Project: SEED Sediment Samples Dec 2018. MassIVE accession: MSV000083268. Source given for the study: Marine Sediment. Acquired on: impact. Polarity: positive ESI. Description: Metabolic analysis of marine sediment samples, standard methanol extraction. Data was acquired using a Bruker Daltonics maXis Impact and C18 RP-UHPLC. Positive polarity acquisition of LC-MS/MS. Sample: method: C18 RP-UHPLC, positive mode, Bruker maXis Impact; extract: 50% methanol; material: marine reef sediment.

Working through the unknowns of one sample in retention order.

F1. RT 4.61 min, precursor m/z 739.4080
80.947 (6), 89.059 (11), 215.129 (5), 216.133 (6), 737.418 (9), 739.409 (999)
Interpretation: Composition C33H64NaO16+; not identified further. Another ion of the same compound would help confirm this.

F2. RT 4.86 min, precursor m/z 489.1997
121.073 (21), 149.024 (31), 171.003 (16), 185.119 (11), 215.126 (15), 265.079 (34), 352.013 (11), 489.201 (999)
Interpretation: Ion formula probably C26H30N2NaO6+. This scan alone may not settle the call.
Peak formulas, by exact mass: 489.201: C26H30N2NaO6+ precursor; 265.079: C10H14N2NaO5+; 215.126: C9H20NaO4+; 185.119: C13H15N+•; 171.003: C5H3N2O5+; 149.024: C8H5O3+; 121.073: C5H10N2Na+

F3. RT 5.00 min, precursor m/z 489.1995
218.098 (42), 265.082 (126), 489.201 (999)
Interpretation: Ion formula probably C26H30N2NaO6+. This scan alone may not settle the call.

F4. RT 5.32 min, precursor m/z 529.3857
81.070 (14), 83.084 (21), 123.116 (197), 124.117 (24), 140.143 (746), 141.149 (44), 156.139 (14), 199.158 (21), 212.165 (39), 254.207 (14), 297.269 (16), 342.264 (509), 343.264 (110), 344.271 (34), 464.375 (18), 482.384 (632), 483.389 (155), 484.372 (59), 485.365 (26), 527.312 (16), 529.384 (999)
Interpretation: Ion formula probably C28H53N2O7+.
Peak formulas, by exact mass: 529.384: C28H53N2O7+ precursor; 342.264: C19H36NO4+; 212.165: C12H22NO2+; 140.143: C9H18N+; 123.116: C9H15+

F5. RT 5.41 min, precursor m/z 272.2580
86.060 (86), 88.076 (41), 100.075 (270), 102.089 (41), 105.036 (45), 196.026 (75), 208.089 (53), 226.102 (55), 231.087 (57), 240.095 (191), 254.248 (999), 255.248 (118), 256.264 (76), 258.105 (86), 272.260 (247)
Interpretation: Ion formula probably C16H34NO2+. This scan alone may not settle the call.
Peak formulas, by exact mass: 272.260: C16H34NO2+ precursor; 254.248: C16H32NO+ (H2O lost); 100.075: C5H10NO+; 88.076: C4H10NO+; 86.060: C4H8NO+

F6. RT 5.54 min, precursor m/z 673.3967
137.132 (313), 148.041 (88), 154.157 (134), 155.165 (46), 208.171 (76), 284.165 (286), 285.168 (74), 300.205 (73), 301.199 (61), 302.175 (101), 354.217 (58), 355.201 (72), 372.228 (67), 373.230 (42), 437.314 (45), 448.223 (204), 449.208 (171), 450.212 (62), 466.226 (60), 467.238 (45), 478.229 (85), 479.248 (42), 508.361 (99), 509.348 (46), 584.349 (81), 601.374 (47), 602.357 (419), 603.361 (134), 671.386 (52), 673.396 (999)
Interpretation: Ion formula probably C39H53N4O6+.
Peak formulas, by exact mass: 673.396: C39H53N4O6+ precursor; 602.357: C36H48N3O5+ (C3H5NO lost); 601.374: C36H49N4O4+ (C3H4O2 lost); 584.349: C36H46N3O4+ (C3H7NO2 lost); 509.348: C30H45N4O3+; 466.226: C30H30N2O3+•; 449.208: C26H29N2O5+; 448.223: C26H30N3O4+; 437.314: C28H41N2O2+; 372.228: C21H30N3O3+; 355.201: C21H27N2O3+; 354.217: C21H28N3O2+; 302.175: C18H24NO3+; 284.165: C18H22NO2+; 137.132: C10H17+

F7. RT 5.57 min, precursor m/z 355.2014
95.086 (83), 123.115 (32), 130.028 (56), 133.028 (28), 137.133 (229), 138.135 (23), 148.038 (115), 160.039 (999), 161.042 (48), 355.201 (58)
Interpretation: Ion formula probably C21H27N2O3+. This scan alone may not settle the call.
Peak formulas, by exact mass: 355.201: C21H27N2O3+ precursor; 160.039: C9H6NO2+; 148.038: C8H6NO2+; 137.133: C10H17+

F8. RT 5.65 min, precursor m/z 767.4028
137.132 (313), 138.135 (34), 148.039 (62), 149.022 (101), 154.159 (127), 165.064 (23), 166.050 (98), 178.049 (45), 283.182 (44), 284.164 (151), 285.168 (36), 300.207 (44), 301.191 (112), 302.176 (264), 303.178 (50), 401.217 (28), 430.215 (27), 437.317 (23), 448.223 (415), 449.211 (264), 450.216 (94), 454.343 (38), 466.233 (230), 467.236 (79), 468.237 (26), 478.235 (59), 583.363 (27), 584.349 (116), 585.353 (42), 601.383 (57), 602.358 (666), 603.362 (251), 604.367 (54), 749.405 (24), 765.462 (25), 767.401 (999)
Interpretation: Likely formula C44H54N4O8 ([M+H]+, ion C44H55N4O8+).
Peak formulas, by exact mass: 767.401: C44H55N4O8+ precursor; 602.358: C36H48N3O5+; 466.233: C26H32N3O5+; 454.343: C28H44N3O2+; 449.211: C31H29O3+; 448.223: C26H30N3O4+; 430.215: C31H28NO+; 302.176: C18H24NO3+; 301.191: C18H25N2O2+; 300.207: C18H26N3O+; 284.164: C18H22NO2+; 178.049: C9H8NO3+; 166.050: C8H8NO3+; 154.159: C10H20N+; 149.022: C8H5O3+; 148.039: C8H6NO2+; 137.132: C10H17+

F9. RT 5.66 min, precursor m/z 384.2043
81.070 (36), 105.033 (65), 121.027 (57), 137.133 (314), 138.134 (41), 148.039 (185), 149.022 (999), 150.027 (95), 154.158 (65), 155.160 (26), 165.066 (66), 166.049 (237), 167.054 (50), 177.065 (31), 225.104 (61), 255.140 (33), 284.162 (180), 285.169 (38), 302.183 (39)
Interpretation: Small ions: 154.158 C10H20N+, 137.133 C10H17+. Formula: undetermined. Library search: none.

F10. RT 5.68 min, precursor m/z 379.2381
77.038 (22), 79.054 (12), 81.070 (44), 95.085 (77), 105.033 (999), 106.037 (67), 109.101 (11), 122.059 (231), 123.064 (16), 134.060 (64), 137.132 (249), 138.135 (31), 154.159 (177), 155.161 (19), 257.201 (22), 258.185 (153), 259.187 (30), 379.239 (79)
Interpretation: Tentatively N-[(5-benzamido-1,3,3-trimethylcyclohexyl)methyl]benzamide, CC1(C)CC(NC(=O)c2ccccc2)CC(C)(CNC(=O)c2ccccc2)C1 (C24H30N2O2, [M+H]+).
Chance of each structure for C24H30N2O2 [M+H]+: 65% N-[(5-benzamido-1,3,3-trimethylcyclohexyl)methyl]benzamide, CC1(C)CC(NC(=O)c2ccccc2)CC(C)(CNC(=O)c2ccccc2)C1; 4% N-[4-(2-benzamidopropan-2-yl)-1-methylcyclohexyl]benzamide, CC1(NC(=O)c2ccccc2)CCC(C(C)(C)NC(=O)c2ccccc2)CC1; 31% not listed
Peak formulas, by exact mass: 379.239: C24H31N2O2+ precursor; 258.185: C17H24NO+; 154.159: C10H20N+; 137.132: C10H17+; 134.060: C8H8NO+; 122.059: C7H8NO+; 105.033: C7H5O+; 95.085: C7H11+; 81.070: C6H9+

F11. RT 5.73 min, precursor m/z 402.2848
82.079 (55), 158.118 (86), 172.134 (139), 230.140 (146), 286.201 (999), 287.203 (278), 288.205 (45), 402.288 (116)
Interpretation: Tentatively butyl 3-[bis(3-butoxy-3-oxopropyl)amino]propanoate, CCCCOC(=O)CCN(CCC(=O)OCCCC)CCC(=O)OCCCC (C21H39NO6, [M+H]+).
Chance of each structure for C21H39NO6 [M+H]+: 54% butyl 3-[bis(3-butoxy-3-oxopropyl)amino]propanoate, CCCCOC(=O)CCN(CCC(=O)OCCCC)CCC(=O)OCCCC; 9% CC(C)COC(=O)CCN(CCC(=O)OCC(C)C)CCC(=O)OCC(C)C; 37% not listed
Peak formulas, by exact mass: 402.288: C21H40NO6+ precursor; 286.201: C15H28NO4+; 172.134: C9H18NO2+; 158.118: C8H16NO2+

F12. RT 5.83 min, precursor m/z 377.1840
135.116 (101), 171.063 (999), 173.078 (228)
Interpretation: Ion formula probably C21H26N2NaO3+. Another ion of the same compound would help confirm this. Much of the strong signal is not assigned to this ion.

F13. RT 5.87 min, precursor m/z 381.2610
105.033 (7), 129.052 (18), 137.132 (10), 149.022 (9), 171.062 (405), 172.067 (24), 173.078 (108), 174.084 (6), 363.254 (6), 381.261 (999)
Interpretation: Ion formula probably C20H38NaO5+.
Peak formulas, by exact mass: 381.261: C20H38NaO5+ precursor; 173.078: C6H14NaO4+; 171.062: C6H12NaO4+; 129.052: C4H10NaO3+

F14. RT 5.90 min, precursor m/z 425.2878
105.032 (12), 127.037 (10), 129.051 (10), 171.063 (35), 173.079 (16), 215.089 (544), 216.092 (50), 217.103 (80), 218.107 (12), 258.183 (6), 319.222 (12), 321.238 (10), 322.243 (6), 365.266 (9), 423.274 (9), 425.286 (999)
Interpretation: Likely formula C22H42O6 ([M+Na]+, ion C22H42NaO6+).
Peak formulas, by exact mass: 425.286: C22H42NaO6+ precursor; 217.103: C8H18NaO5+; 215.089: C8H16NaO5+; 171.063: C6H12NaO4+

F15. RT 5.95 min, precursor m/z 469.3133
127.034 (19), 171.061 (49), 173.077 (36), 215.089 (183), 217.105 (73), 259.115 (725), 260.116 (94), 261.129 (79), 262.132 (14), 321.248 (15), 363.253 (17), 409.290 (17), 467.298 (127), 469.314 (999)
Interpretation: Tentative formulas, best first: C30H45O2S+, score 0.67. Assuming C30H45O2S+: main product ions: 261.129 C16H21OS+, 259.115 C16H19OS+, 217.105 C14H17S+, 215.089 C14H15S+. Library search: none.
